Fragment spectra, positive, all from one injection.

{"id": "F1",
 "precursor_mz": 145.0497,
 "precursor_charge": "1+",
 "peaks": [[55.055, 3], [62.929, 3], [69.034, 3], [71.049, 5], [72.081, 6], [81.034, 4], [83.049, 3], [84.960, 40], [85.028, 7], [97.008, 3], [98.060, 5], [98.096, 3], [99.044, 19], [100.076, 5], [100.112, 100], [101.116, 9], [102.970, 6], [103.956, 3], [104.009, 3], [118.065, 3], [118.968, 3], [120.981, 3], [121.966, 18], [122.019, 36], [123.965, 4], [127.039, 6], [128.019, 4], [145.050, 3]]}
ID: Ion formula C6H9O4+; adduct and structure open. Much of the strong signal is not assigned to this ion. RT = 10 s

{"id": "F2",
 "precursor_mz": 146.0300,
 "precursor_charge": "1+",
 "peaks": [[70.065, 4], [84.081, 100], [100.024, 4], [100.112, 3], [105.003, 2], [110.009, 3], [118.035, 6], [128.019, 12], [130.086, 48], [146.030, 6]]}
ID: Likely magnesium adduct ion: MgC3H8NO4+. RT = 12 s

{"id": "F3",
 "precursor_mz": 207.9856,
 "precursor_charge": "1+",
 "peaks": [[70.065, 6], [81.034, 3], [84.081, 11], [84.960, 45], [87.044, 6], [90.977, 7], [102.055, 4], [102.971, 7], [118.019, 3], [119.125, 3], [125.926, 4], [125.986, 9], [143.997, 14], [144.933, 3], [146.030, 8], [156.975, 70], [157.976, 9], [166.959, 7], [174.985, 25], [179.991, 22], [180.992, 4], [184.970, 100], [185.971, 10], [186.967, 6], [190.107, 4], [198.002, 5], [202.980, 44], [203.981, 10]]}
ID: Likely calcium adduct ion: CaC6H6N3OS+. RT = 12 s

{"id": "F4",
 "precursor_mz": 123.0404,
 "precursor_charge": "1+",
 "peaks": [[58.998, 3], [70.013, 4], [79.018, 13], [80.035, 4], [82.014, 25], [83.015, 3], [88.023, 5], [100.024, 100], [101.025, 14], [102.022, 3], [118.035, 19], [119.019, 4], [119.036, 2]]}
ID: Likely magnesium adduct ion: MgC4H7N2O+. RT = 13 s

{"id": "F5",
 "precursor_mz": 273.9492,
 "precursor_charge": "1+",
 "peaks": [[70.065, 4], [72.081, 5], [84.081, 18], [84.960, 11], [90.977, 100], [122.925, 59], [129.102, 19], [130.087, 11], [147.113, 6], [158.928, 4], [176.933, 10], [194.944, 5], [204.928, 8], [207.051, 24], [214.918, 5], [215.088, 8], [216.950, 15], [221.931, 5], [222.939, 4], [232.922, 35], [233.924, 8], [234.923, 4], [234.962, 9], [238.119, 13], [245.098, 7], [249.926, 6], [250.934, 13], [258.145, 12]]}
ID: Likely inorganic or metal-containing ion. A better scan would help confirm this. RT = 13 s

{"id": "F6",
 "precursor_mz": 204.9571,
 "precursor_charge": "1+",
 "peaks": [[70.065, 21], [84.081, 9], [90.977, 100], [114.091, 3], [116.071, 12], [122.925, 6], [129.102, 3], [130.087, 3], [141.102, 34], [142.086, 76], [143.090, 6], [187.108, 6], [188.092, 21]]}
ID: Likely inorganic or metal-containing ion. A better scan would help confirm this. RT = 13 s

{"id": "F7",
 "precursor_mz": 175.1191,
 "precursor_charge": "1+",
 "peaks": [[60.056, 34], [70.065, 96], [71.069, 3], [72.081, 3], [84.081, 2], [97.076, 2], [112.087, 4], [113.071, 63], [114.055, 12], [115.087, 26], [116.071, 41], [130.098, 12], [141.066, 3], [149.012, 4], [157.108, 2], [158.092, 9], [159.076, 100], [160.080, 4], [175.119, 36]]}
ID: [M+H]+ of C6H14N4O2, probably Arginine, NC(N)=NCCCC(N)C(=O)O. Class: Carboxylic acids and derivatives. RT = 14 s.
Peak assignments: 175.119 C6H15N4O2+ precursor; 158.092 C6H12N3O2+ (NH3 lost); 130.098 C5H12N3O+ (CH3NO lost); 116.071 C5H10NO2+ (CH5N3 lost); 115.087 C5H11N2O+ (CH4N2O lost); 114.055 C5H8NO2+ (CH7N3 lost); 113.071 C5H9N2O+ (CH6N2O lost); 70.065 C4H8N+
Candidates for C6H14N4O2 [M+H]+, with the chance of each: 88% Arginine, NC(N)=NCCCC(N)C(=O)O; 12% not listed

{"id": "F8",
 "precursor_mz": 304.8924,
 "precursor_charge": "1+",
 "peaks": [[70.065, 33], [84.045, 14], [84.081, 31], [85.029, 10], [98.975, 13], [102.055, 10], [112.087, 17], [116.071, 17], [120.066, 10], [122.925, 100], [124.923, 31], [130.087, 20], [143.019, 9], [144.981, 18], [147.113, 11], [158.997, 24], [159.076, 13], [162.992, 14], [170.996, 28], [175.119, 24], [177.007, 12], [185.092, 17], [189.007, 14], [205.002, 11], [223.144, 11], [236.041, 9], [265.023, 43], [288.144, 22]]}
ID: By mass alone: 102.055 C4H8NO2+, 85.029 C4H5O2+, 84.081 C5H10N+, 84.045 C4H6NO+, 70.065 C4H8N+. Possible markers: 84.081 (lysine or pipecolate immonium), 70.065 (proline immonium). No confident formula. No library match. RT = 15 s

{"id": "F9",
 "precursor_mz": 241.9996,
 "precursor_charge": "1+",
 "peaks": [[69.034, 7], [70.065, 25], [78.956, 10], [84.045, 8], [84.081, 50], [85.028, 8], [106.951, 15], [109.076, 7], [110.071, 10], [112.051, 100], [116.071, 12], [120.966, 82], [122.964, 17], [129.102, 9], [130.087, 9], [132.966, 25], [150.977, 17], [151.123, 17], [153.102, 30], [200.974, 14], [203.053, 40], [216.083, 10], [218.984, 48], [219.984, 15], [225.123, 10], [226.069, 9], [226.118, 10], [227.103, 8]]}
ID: Likely inorganic or metal-containing ion. A better scan would help confirm this. RT = 15 s

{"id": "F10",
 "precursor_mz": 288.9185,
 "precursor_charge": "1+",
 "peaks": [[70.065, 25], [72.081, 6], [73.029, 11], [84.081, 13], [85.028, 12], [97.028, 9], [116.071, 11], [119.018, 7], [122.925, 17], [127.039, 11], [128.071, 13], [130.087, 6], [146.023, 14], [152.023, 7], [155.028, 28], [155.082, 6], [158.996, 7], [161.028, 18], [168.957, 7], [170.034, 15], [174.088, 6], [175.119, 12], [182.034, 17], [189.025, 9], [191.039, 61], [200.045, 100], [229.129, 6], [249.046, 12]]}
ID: Likely inorganic or metal-containing ion. A better scan would help confirm this. RT = 15 s

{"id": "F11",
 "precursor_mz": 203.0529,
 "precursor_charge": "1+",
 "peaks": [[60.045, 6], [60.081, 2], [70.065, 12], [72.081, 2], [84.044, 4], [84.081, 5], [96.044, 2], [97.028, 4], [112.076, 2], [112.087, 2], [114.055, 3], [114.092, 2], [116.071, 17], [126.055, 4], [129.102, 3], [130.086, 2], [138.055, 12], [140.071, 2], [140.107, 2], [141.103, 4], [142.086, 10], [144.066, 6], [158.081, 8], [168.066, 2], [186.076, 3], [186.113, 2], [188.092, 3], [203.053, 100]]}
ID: By mass alone: 138.055 C7H8NO2+, 126.055 C6H8NO2+, 96.044 C5H6NO+, 84.044 C4H6NO+, 60.045 C2H6NO+. Possible markers: 84.044 (glutamate or glutamine fragment). No confident formula. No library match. RT = 17 s

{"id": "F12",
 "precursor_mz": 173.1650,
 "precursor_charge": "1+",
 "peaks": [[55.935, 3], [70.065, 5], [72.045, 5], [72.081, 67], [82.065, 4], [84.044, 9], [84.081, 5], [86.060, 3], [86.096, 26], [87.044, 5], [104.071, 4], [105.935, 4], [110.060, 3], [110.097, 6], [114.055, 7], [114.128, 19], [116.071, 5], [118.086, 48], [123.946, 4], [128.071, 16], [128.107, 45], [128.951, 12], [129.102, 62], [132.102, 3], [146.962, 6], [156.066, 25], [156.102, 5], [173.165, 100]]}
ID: C9H21N2O+; most likely C9H20N2O as [M+H]+. No structure assigned. RT = 20 s.
Peak assignments: 173.165 C9H21N2O+ precursor; 129.102 C6H13N2O+ (C3H8 lost); 128.107 C7H14NO+ (C2H7N lost); 114.128 C7H16N+ (C2H5NO lost); 110.097 C7H12N+ (C2H9NO lost); 86.096 C5H12N+ (C4H9NO lost); 86.060 C4H8NO+ (C5H13N lost); 84.081 C5H10N+ (C4H11NO lost); 84.044 C4H6NO+ (C5H15N lost); 82.065 C5H8N+ (C4H13NO lost); 72.081 C4H10N+; 72.045 C3H6NO+; 70.065 C4H8N+

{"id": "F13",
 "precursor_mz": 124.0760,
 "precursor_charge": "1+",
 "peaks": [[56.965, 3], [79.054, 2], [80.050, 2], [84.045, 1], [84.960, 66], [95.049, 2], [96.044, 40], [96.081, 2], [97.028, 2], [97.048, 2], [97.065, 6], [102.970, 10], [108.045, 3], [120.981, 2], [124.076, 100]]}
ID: Ion formula C7H10NO+; adduct and structure open. A better scan would help confirm this. RT = 23 s

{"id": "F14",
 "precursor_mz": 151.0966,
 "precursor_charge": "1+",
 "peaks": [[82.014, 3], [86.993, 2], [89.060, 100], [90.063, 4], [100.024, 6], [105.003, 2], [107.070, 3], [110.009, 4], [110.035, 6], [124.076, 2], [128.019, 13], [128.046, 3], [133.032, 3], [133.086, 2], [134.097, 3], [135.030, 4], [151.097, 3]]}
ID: [M+H]+ of C6H14O4, probably Triethylene glycol, OCCOCCOCCO. Class: Organooxygen compounds. RT = 24 s.
Peak assignments: 151.097 C6H15O4+ precursor; 89.060 C4H9O2+ (C2H6O2 lost)
Candidates for C6H14O4 [M+H]+, with the chance of each: 77% Triethylene glycol, OCCOCCOCCO; 23% not listed

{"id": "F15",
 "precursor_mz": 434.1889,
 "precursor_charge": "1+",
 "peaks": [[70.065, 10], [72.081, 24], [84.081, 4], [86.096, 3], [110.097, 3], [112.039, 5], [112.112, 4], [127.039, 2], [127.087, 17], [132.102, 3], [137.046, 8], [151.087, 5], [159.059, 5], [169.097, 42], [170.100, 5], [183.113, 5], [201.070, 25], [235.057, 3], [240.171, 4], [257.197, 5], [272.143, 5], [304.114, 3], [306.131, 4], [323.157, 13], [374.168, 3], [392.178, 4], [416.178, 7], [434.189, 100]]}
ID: C17H32N5O4S2+; most likely C17H31N5O4S2 as [M+H]+. No structure assigned. Class: Carboxylic acids and derivatives. RT = 24 s.
Peak assignments: 434.189 C17H32N5O4S2+ precursor; 416.178 C17H30N5O3S2+ (H2O lost); 392.178 C15H30N5O3S2+ (C2H2O lost); 374.168 C15H28N5O2S2+ (C2H4O2 lost); 323.157 C12H27N4O2S2+; 306.131 C12H24N3O2S2+; 304.114 C12H22N3O2S2+; 272.143 C12H22N3O2S+; 257.197 C12H25N4O2+; 240.171 C12H22N3O2+; 183.113 C9H15N2O2+; 169.097 C8H13N2O2+; 159.059 C6H11N2OS+; 151.087 C8H11N2O+; 132.102 C6H14NO2+; 127.087 C6H11N2O+; 127.039 C6H7O3+; 112.112 C7H14N+; 112.039 C5H6NO2+; 110.097 C7H12N+; 86.096 C5H12N+; 84.081 C5H10N+; 72.081 C4H10N+; 70.065 C4H8N+

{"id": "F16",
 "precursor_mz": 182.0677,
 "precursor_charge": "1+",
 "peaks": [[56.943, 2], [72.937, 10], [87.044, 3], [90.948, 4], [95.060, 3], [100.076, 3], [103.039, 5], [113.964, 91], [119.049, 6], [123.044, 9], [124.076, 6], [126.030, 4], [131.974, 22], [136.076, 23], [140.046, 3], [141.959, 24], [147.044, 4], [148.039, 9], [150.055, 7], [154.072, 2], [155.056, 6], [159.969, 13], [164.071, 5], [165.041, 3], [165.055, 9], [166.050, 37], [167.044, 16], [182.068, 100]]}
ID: Ion formula probably C6H8N5O2+. The call may need more than this one scan. RT = 25 s

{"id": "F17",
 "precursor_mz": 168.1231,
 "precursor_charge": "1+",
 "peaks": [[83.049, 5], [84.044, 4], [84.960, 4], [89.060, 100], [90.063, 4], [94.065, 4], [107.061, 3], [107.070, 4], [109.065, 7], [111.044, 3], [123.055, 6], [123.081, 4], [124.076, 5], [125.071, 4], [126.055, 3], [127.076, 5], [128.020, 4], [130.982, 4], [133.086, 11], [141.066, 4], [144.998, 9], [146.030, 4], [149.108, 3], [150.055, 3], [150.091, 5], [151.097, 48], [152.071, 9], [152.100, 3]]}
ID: [M+NH4]+ of C6H14O4, probably Triethylene glycol, OCCOCCOCCO. RT = 25 s.
Peak assignments: 151.097 C6H15O4+ (NH3 lost); 133.086 C6H13O3+ (H2O + NH3 lost); 107.070 C4H11O3+ (C2H7NO lost); 89.060 C4H9O2+ (C2H9NO2 lost); 83.049 C5H7O+ (CH11NO3 lost)
Candidates for C6H14O4 [M+NH4]+, with the chance of each: 71% Triethylene glycol, OCCOCCOCCO; 29% not listed

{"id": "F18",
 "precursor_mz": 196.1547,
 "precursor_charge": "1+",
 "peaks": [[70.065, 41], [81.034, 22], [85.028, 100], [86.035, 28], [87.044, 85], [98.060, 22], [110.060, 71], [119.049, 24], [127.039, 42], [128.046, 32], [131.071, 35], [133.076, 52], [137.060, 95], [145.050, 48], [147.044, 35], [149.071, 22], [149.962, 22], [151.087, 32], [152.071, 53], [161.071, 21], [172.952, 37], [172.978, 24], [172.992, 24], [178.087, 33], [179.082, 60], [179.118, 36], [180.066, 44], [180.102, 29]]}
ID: No confident formula. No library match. RT = 26 s

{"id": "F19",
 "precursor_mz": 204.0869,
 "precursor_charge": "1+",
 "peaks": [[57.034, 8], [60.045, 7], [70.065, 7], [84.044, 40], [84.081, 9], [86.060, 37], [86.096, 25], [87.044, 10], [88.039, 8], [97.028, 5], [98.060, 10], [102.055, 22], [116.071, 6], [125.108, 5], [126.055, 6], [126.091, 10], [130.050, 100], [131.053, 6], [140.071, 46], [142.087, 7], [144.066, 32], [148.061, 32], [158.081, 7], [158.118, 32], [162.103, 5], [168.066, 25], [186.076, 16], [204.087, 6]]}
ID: Tentatively 2-(propanoylamino)pentanedioic acid, CCC(=O)NC(CCC(=O)O)C(=O)O or a related isomer (C8H13NO5, [M+H]+). Class: Carboxylic acids and derivatives. RT = 26 s.
Peak assignments: 204.087 C8H14NO5+ precursor; 186.076 C8H12NO4+ (H2O lost); 168.066 C8H10NO3+ (2 H2O lost); 158.081 C7H12NO3+ (CH2O2 lost); 148.061 C5H10NO4+ (C3H4O lost); 144.066 C6H10NO3+ (C2H4O2 lost); 142.087 C7H12NO2+ (CH2O3 lost); 140.071 C7H10NO2+ (CH2O2 + H2O lost); 130.050 C5H8NO3+ (C3H6O2 lost); 126.091 C7H12NO+ (CH2O4 lost); 126.055 C6H8NO2+ (C2H6O3 lost); 116.071 C5H10NO2+ (C3H4O3 lost); 102.055 C4H8NO2+; 98.060 C5H8NO+; 97.028 C5H5O2+; 88.039 C3H6NO2+; 87.044 C4H7O2+; 86.096 C5H12N+; 86.060 C4H8NO+; 84.081 C5H10N+; 84.044 C4H6NO+; 70.065 C4H8N+; 60.045 C2H6NO+; 57.034 C3H5O+
Candidates for C8H13NO5 [M+H]+, with the chance of each: 41% 2-(propanoylamino)pentanedioic acid, CCC(=O)NC(CCC(=O)O)C(=O)O; 59% not listed
